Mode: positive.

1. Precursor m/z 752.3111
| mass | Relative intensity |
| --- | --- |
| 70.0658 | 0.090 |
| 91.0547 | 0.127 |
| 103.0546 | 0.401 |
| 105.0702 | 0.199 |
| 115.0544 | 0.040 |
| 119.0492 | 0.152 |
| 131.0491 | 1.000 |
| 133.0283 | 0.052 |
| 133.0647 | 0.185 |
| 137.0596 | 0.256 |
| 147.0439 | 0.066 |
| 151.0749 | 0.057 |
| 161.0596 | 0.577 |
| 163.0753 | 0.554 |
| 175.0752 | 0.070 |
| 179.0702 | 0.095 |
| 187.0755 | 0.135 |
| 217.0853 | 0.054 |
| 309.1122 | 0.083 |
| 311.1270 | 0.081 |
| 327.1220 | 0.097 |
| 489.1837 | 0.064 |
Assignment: Ion C36H50NO16+, likely [M+NH4]+ of C36H46O16; structure open. Likely class: Lignan glycosides. Collision energy 27.5.
Peaks: m/z 91.0547 C7H7+; m/z 103.0546 C8H7+; m/z 105.0702 C8H9+; m/z 115.0544 C9H7+; m/z 119.0492 C8H7O+; m/z 131.0491 C9H7O+; m/z 133.0283 C8H5O2+; m/z 133.0647 C9H9O+; m/z 137.0596 C8H9O2+; m/z 147.0439 C9H7O2+; m/z 151.0749 C9H11O2+; m/z 161.0596 C10H9O2+; m/z 163.0753 C10H11O2+; m/z 175.0752 C11H11O2+; m/z 179.0702 C10H11O3+; m/z 187.0755 C12H11O2+; m/z 309.1122 C19H17O4+; m/z 489.1837 C18H33O15+

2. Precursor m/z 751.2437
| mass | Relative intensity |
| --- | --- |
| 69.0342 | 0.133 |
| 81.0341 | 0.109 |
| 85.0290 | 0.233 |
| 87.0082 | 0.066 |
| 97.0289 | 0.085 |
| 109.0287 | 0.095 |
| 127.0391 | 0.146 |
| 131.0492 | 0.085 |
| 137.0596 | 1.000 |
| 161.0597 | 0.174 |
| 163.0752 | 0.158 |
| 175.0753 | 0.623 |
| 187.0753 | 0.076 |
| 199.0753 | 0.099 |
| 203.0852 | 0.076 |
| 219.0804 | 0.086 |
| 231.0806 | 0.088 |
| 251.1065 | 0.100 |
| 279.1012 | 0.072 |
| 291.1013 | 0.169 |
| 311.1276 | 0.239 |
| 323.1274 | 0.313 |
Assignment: Ion formula probably C35H43O18+. Collision energy 27.5.
Peaks: m/z 69.0342 C4H5O+; m/z 81.0341 C5H5O+; m/z 85.0290 C4H5O2+; m/z 87.0082 C3H3O3+; m/z 97.0289 C5H5O2+; m/z 109.0287 C6H5O2+; m/z 127.0391 C6H7O3+; m/z 131.0492 C9H7O+; m/z 137.0596 C8H9O2+; m/z 161.0597 C10H9O2+; m/z 163.0752 C10H11O2+; m/z 175.0753 C11H11O2+; m/z 187.0753 C12H11O2+; m/z 199.0753 C13H11O2+; m/z 203.0852 C16H11+; m/z 219.0804 C16H11O+; m/z 231.0806 C17H11O+; m/z 251.1065 C17H15O2+; m/z 279.1012 C18H15O3+; m/z 291.1013 C19H15O3+; m/z 311.1276 C19H19O4+

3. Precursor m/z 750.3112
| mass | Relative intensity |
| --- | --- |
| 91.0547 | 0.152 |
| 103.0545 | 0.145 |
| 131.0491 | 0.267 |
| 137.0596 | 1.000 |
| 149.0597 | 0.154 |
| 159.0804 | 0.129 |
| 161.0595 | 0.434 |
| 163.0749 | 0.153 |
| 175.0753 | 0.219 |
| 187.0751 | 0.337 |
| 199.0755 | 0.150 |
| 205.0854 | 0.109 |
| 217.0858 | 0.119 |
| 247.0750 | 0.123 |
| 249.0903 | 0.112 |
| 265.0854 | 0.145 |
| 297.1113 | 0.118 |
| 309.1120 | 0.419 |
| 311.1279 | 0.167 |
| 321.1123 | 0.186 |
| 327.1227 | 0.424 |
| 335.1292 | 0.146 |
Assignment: Ion formula probably C40H48NO13+. Collision energy 27.5.
Peaks: m/z 91.0547 C7H7+; m/z 103.0545 C8H7+; m/z 131.0491 C9H7O+; m/z 137.0596 C8H9O2+; m/z 149.0597 C9H9O2+; m/z 159.0804 C11H11O+; m/z 161.0595 C10H9O2+; m/z 163.0749 C10H11O2+; m/z 175.0753 C11H11O2+; m/z 187.0751 C12H11O2+; m/z 199.0755 C13H11O2+; m/z 205.0854 C12H13O3+; m/z 217.0858 C13H13O3+; m/z 247.0750 C17H11O2+; m/z 309.1120 C19H17O4+; m/z 311.1279 C19H19O4+; m/z 321.1123 C20H17O4+; m/z 327.1227 C19H19O5+; m/z 335.1292 C21H19O4+

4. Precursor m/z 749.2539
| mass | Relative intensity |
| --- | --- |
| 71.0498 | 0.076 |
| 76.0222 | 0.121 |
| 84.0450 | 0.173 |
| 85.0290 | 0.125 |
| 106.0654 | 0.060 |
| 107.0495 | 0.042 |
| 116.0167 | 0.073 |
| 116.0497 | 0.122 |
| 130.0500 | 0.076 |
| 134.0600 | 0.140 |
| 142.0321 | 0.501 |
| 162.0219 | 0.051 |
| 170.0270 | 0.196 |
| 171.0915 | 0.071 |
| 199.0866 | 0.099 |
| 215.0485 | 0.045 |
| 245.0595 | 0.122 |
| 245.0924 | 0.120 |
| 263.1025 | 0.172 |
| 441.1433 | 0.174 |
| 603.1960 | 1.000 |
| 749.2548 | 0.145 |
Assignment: By mass alone: 134.0600 C8H8NO+, 130.0500 C5H8NO3+, 116.0497 C8H6N+, 106.0654 C7H8N+, 85.0290 C4H5O2+, 84.0450 C4H6NO+. Tentative formulas, best first: C30H45N4O16S+ (score 0.23, explains 88%). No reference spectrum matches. Collision energy 27.5.

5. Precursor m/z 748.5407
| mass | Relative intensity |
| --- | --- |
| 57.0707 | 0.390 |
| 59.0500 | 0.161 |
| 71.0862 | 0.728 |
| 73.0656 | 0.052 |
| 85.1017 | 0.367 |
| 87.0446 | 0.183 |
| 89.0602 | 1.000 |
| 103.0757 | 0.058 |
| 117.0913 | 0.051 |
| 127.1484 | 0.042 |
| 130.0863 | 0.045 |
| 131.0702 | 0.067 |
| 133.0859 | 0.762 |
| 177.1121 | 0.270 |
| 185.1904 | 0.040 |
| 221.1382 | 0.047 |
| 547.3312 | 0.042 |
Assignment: Tentatively CCCCCCCCCCOCCOCCOCCOCCOCCOCCOCCOCCOCCOCCOCCOCCOCCO or a related isomer (C36H74O14, [M+NH4]+). Collision energy 27.5.
Peaks: m/z 57.0707 C4H9+; m/z 59.0500 C3H7O+; m/z 71.0862 C5H11+; m/z 73.0656 C4H9O+; m/z 85.1017 C6H13+; m/z 87.0446 C4H7O2+; m/z 89.0602 C4H9O2+; m/z 103.0757 C5H11O2+; m/z 117.0913 C6H13O2+; m/z 127.1484 C9H19+; m/z 131.0702 C6H11O3+; m/z 133.0859 C6H13O3+; m/z 177.1121 C8H17O4+; m/z 185.1904 C12H25O+; m/z 221.1382 C10H21O5+
Possible structures for C36H74O14 [M+NH4]+ (probability): CCCCCCCCCCOCCOCCOCCOCCOCCOCCOCCOCCOCCOCCOCCOCCOCCO: 0.59; something else: 0.41

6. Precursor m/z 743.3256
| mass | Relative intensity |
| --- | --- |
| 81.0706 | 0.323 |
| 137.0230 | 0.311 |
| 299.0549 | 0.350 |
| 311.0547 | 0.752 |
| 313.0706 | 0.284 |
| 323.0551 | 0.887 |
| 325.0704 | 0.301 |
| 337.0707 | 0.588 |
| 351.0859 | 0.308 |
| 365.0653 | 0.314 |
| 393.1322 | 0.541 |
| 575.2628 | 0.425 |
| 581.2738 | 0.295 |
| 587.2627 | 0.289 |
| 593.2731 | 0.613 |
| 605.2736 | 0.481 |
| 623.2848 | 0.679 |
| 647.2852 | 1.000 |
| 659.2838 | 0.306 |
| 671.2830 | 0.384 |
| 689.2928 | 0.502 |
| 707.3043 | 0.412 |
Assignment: Mass differences fit C6H10O5 to 581.2738. No confident formula. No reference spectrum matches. Collision energy 27.5.

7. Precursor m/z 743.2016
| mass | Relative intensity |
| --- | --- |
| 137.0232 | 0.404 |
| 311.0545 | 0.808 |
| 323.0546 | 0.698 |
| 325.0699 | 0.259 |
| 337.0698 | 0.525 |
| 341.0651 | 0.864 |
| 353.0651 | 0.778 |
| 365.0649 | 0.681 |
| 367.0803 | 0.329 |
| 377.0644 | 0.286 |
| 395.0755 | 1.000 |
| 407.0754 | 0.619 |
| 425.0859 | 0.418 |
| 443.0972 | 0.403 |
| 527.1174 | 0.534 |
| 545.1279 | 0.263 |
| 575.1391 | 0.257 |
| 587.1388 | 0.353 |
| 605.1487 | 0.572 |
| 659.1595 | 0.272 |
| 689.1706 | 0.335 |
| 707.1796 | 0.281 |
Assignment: The ion is C32H39O20+. Collision energy 27.5.

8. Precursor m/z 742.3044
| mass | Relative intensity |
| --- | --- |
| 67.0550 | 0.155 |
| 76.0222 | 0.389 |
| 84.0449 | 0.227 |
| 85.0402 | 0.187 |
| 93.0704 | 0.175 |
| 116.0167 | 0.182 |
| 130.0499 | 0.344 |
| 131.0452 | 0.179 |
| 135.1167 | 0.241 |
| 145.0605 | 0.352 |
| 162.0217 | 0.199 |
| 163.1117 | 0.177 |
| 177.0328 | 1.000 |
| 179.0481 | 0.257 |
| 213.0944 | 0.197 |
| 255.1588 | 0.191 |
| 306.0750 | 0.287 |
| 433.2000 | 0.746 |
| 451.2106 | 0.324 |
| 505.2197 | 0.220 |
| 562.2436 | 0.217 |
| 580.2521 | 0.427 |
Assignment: Mass differences fit C6H10O5 to 580.2521, C6H12O6 to 562.2436. By mass alone: 163.1117 C11H15O+, 135.1167 C10H15+, 130.0499 C5H8NO3+, 93.0704 C7H9+, 85.0402 C3H5N2O+, 84.0449 C4H6NO+. No confident formula. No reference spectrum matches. Collision energy 27.5.

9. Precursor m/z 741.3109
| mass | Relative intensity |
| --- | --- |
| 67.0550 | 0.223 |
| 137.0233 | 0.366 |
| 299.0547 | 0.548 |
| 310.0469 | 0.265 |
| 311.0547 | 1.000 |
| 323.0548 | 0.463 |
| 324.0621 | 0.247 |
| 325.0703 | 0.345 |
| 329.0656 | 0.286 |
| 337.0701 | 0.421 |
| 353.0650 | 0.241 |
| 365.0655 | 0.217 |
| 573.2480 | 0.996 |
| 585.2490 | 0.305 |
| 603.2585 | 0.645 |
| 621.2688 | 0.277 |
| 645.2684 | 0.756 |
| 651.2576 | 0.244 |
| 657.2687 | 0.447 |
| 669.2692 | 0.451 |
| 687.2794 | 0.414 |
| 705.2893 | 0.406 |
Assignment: By mass alone: 137.0233 C7H5O3+. No confident formula. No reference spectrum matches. Collision energy 27.5.

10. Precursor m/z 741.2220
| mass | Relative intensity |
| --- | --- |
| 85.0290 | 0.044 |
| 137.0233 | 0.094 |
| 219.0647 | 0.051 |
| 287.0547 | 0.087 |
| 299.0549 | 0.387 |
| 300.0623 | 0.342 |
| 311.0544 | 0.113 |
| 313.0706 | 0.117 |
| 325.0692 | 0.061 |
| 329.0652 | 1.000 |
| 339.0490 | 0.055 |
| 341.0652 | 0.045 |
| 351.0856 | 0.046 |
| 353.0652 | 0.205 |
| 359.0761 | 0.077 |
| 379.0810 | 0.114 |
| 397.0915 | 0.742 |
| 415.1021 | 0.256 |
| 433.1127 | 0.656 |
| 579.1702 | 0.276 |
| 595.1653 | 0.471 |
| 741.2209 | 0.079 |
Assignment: Ion C33H41O19+, likely [M+H]+ of C33H40O19; structure open. Collision energy 27.5.
Peaks: m/z 85.0290 C4H5O2+; m/z 137.0233 C7H5O3+; m/z 219.0647 C12H11O4+; m/z 287.0547 C15H11O6+; m/z 299.0549 C16H11O6+; m/z 313.0706 C17H13O6+; m/z 359.0761 C18H15O8+; m/z 379.0810 C21H15O7+; m/z 397.0915 C21H17O8+; m/z 415.1021 C21H19O9+; m/z 433.1127 C21H21O10+; m/z 595.1653 C27H31O15+ (C6H10O4 lost); m/z 741.2209 C33H41O19+ (precursor)

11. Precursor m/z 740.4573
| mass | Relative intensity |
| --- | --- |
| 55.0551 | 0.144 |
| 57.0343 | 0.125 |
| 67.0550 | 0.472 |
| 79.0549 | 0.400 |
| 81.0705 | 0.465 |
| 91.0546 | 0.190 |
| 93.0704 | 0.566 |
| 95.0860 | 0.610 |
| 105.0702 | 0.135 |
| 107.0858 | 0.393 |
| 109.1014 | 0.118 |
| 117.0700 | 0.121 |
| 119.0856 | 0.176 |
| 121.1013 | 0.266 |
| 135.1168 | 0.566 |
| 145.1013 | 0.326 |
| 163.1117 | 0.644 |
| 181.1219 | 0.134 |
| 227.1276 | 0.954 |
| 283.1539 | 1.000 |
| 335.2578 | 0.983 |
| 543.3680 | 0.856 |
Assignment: Ion formula probably C39H66NO12+. Collision energy 27.5.
Peaks: m/z 55.0551 C4H7+; m/z 57.0343 C3H5O+; m/z 67.0550 C5H7+; m/z 79.0549 C6H7+; m/z 81.0705 C6H9+; m/z 91.0546 C7H7+; m/z 93.0704 C7H9+; m/z 95.0860 C7H11+; m/z 105.0702 C8H9+; m/z 107.0858 C8H11+; m/z 109.1014 C8H13+; m/z 117.0700 C9H9+; m/z 119.0856 C9H11+; m/z 121.1013 C9H13+; m/z 135.1168 C10H15+; m/z 145.1013 C11H13+; m/z 163.1117 C11H15O+; m/z 181.1219 C11H17O2+; m/z 227.1276 C12H19O4+; m/z 283.1539 C15H23O5+; m/z 335.2578 C21H35O3+; m/z 543.3680 C33H51O6+ (C6H15NO6 lost)

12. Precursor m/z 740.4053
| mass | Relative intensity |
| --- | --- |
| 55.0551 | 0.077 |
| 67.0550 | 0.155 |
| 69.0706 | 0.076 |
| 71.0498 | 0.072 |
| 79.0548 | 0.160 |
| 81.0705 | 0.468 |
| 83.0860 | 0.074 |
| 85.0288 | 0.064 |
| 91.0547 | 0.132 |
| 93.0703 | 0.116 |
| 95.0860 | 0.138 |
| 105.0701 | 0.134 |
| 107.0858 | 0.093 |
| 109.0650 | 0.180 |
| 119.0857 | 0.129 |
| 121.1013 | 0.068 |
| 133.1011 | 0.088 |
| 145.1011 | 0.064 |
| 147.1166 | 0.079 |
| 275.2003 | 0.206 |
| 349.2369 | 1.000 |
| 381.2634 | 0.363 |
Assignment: Ion C34H62NO16+, likely [M+NH4]+ of C34H58O16; structure open. Collision energy 27.5.
Peaks: m/z 55.0551 C4H7+; m/z 67.0550 C5H7+; m/z 69.0706 C5H9+; m/z 71.0498 C4H7O+; m/z 79.0548 C6H7+; m/z 81.0705 C6H9+; m/z 83.0860 C6H11+; m/z 85.0288 C4H5O2+; m/z 91.0547 C7H7+; m/z 93.0703 C7H9+; m/z 95.0860 C7H11+; m/z 105.0701 C8H9+; m/z 107.0858 C8H11+; m/z 109.0650 C7H9O+; m/z 119.0857 C9H11+; m/z 121.1013 C9H13+; m/z 133.1011 C10H13+; m/z 145.1011 C11H13+; m/z 147.1166 C11H15+; m/z 275.2003 C18H27O2+; m/z 381.2634 C22H37O5+

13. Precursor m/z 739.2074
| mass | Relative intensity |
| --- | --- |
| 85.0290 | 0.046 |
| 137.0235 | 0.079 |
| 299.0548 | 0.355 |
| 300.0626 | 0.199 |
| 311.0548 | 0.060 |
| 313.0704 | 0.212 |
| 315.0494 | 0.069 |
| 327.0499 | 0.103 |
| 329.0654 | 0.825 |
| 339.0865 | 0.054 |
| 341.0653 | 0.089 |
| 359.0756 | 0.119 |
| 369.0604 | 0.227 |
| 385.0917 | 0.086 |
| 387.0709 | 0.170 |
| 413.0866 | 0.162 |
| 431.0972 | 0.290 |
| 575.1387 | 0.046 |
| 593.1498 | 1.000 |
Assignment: Ion C33H39O19+, likely [M+H]+ of C33H38O19; structure open. Likely class: Flavonoids. Collision energy 27.5.
Peaks: m/z 85.0290 C4H5O2+; m/z 137.0235 C7H5O3+; m/z 299.0548 C16H11O6+; m/z 300.0626 C16H12O6+•; m/z 311.0548 C17H11O6+; m/z 313.0704 C17H13O6+; m/z 327.0499 C17H11O7+; m/z 329.0654 C17H13O7+; m/z 339.0865 C19H15O6+; m/z 341.0653 C18H13O7+; m/z 369.0604 C19H13O8+; m/z 385.0917 C20H17O8+; m/z 387.0709 C19H15O9+; m/z 413.0866 C21H17O9+; m/z 431.0972 C21H19O10+; m/z 593.1498 C27H29O15+ (C6H10O4 lost)

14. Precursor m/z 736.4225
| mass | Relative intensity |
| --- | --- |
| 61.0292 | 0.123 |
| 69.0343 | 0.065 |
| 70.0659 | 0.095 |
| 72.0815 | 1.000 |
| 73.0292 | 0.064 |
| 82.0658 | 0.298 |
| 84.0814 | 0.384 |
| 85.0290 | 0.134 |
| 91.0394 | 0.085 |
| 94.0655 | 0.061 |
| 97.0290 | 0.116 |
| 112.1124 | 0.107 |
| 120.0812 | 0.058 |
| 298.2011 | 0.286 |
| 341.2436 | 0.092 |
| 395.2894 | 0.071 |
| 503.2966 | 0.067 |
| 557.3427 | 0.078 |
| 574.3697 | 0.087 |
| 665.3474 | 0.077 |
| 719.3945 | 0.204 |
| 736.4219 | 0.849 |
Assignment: By mass alone: 120.0812 C8H10N+, 112.1124 C7H14N+, 97.0290 C5H5O2+, 94.0655 C6H8N+, 91.0394 C3H7O3+, 85.0290 C4H5O2+, 84.0814 C5H10N+, 82.0658 C5H8N+. No confident formula. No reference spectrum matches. Collision energy 27.5.

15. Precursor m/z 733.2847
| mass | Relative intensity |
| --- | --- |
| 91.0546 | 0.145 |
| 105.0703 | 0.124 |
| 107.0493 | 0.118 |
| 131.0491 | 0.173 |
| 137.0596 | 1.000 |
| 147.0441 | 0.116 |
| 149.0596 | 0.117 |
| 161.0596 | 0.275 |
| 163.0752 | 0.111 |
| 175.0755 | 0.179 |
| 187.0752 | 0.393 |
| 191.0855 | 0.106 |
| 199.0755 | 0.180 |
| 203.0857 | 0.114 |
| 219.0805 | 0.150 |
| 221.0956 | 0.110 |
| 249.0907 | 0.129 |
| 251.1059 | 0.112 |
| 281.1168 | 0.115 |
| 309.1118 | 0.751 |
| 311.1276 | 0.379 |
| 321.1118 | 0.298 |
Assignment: By mass alone: 131.0491 C9H7O+, 107.0493 C7H7O+, 105.0703 C8H9+, 91.0546 C7H7+. No confident formula. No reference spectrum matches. Collision energy 27.5.

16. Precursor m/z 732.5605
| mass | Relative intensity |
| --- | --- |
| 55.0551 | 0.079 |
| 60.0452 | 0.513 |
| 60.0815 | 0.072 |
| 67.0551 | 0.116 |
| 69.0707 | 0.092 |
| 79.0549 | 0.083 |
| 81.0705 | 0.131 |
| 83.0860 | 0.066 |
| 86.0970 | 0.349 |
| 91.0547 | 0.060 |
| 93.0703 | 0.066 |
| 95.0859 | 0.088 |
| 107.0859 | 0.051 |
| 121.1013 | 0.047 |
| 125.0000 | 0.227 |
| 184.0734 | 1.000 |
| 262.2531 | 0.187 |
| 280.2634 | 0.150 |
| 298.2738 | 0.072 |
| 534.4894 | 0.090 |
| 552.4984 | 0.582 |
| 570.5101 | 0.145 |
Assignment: Mass differences fit C6H10O5 to 570.5101, C6H12O6 to 552.4984. By mass alone: 107.0859 C8H11+, 95.0859 C7H11+, 93.0703 C7H9+, 91.0547 C7H7+, 86.0970 C5H12N+, 83.0860 C6H11+, 81.0705 C6H9+. No confident formula. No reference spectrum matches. Collision energy 27.5.

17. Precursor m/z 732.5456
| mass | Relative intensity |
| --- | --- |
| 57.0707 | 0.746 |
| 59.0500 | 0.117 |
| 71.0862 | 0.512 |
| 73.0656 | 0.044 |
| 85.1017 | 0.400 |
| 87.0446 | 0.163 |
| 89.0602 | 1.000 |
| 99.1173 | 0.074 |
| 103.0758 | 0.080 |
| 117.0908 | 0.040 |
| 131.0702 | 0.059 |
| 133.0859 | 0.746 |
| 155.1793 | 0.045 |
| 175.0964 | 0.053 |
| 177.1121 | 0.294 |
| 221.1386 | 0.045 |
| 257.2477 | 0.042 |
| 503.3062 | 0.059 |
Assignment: Ion C36H78NO13+, likely [M+NH4]+ of C36H74O13; structure open. Collision energy 27.5.
Peaks: m/z 57.0707 C4H9+; m/z 59.0500 C3H7O+; m/z 71.0862 C5H11+; m/z 73.0656 C4H9O+; m/z 85.1017 C6H13+; m/z 87.0446 C4H7O2+; m/z 89.0602 C4H9O2+; m/z 99.1173 C7H15+; m/z 103.0758 C5H11O2+; m/z 117.0908 C6H13O2+; m/z 131.0702 C6H11O3+; m/z 133.0859 C6H13O3+; m/z 155.1793 C11H23+; m/z 175.0964 C8H15O4+; m/z 177.1121 C8H17O4+; m/z 221.1386 C10H21O5+; m/z 257.2477 C16H33O2+; m/z 503.3062 C22H47O12+
Possible structures for C36H74O13 [M+NH4]+ (probability): CCCCCCCCCCCCOCCOCCOCCOCCOCCOCCOCCOCCOCCOCCOCCOCCO: 0.46; something else: 0.54

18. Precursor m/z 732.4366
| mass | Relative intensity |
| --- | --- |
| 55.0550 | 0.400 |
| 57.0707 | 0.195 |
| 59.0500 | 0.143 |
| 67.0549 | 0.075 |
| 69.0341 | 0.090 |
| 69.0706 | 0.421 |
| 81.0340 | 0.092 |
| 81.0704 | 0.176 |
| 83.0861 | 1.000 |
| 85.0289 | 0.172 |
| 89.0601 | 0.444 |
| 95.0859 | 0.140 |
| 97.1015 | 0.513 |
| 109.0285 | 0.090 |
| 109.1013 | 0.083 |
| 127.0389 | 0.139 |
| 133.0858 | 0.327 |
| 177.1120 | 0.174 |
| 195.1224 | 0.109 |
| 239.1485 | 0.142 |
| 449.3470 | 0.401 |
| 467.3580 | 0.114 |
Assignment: By mass alone: 133.0858 C6H13O3+, 127.0389 C6H7O3+, 109.1013 C8H13+, 109.0285 C6H5O2+, 97.1015 C7H13+, 95.0859 C7H11+, 89.0601 C4H9O2+, 85.0289 C4H5O2+, 83.0861 C6H11+, 81.0704 C6H9+, 81.0340 C5H5O+. Tentative formulas, best first: C33H66NO16+ (score 0.42, explains 68%). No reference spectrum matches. Collision energy 27.5.

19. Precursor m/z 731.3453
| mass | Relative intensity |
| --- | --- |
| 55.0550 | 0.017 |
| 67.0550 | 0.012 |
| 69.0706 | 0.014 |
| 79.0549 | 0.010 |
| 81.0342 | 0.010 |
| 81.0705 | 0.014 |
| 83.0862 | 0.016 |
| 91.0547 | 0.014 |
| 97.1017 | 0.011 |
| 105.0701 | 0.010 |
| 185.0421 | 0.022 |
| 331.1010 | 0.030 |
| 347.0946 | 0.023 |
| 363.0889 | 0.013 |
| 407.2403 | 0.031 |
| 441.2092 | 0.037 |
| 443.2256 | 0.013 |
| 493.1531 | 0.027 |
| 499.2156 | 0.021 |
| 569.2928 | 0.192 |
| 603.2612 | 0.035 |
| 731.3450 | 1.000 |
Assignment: Ion C33H56NaO16+, likely [M+Na]+ of C33H56O16; structure open. Collision energy 27.5.
Peaks: m/z 55.0550 C4H7+; m/z 67.0550 C5H7+; m/z 69.0706 C5H9+; m/z 79.0549 C6H7+; m/z 81.0342 C5H5O+; m/z 81.0705 C6H9+; m/z 83.0862 C6H11+; m/z 91.0547 C7H7+; m/z 97.1017 C7H13+; m/z 105.0701 C8H9+; m/z 185.0421 C6H10NaO5+; m/z 331.1010 C12H20NaO9+; m/z 347.0946 C12H20NaO10+; m/z 407.2403 C21H36NaO6+; m/z 441.2092 C20H34NaO9+; m/z 443.2256 C20H36NaO9+; m/z 493.1531 C18H30NaO14+; m/z 499.2156 C22H36NaO11+; m/z 569.2928 C27H46NaO11+ (C6H10O5 lost); m/z 731.3450 C33H56NaO16+ (precursor)

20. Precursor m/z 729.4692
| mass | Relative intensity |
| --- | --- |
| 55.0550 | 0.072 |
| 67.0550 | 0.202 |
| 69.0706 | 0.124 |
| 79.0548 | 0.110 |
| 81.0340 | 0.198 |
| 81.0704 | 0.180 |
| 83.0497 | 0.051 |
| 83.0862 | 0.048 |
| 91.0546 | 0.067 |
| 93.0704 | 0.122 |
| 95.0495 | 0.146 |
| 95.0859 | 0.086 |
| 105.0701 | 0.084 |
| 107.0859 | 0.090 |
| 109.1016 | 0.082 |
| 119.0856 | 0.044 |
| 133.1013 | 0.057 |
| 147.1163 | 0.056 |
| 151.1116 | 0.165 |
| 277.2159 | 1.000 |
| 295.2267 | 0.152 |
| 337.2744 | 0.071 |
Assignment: By mass alone: 151.1116 C10H15O+, 133.1013 C10H13+, 109.1016 C8H13+, 107.0859 C8H11+, 105.0701 C8H9+, 95.0859 C7H11+, 95.0495 C6H7O+, 93.0704 C7H9+, 91.0546 C7H7+, 83.0497 C5H7O+, 81.0704 C6H9+, 81.0340 C5H5O+, 79.0548 C6H7+. No confident formula. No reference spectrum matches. Collision energy 27.5.

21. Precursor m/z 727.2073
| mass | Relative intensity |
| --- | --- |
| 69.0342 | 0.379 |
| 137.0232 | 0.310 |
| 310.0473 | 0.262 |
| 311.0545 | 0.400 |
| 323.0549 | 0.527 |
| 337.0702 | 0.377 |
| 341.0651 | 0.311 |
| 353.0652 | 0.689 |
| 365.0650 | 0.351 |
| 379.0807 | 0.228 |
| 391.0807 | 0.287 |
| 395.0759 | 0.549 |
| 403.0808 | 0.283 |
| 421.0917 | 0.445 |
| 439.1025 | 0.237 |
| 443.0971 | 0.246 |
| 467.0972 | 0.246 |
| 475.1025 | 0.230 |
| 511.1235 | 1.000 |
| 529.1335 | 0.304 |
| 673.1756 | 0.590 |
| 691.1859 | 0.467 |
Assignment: Ion C32H39O19+, likely [M+H]+ of C32H38O19; structure open. Collision energy 27.5.

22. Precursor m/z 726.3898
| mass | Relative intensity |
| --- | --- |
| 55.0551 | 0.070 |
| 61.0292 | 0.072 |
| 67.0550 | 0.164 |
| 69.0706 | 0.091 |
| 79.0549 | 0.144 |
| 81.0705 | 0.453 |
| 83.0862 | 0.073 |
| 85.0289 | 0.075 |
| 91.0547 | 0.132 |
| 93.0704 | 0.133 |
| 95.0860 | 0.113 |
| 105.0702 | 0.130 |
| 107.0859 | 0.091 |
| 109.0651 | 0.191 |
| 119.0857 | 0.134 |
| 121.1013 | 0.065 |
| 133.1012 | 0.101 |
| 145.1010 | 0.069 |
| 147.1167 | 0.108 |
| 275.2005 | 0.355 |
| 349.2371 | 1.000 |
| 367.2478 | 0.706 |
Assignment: Tentative formulas, best first: C33H60NO16+ (score 0.78, explains 78%). Top candidate: [M+NH4]+ of C33H56O16. Assuming C33H60NO16+: main product ions: 367.2478 C21H35O5+, 349.2371 C21H33O4+, 275.2005 C18H27O2+, 147.1167 C11H15+, 145.1010 C11H13+, 133.1012 C10H13+, 121.1013 C9H13+, 119.0857 C9H11+, 109.0651 C7H9O+, 107.0859 C8H11+, 105.0702 C8H9+, 95.0860 C7H11+, 93.0704 C7H9+, 91.0547 C7H7+, 85.0289 C4H5O2+, 83.0862 C6H11+, 81.0705 C6H9+, 79.0549 C6H7+, 69.0706 C5H9+, 67.0550 C5H7+, 61.0292 C2H5O2+, 55.0551 C4H7+. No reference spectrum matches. Collision energy 27.5.

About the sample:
Source given for the study: Passiflora edulis
Instrument: Q Exactive
Dataset: Reference metabolome of Passiflora edulis, several tissues, redundant spectra removed
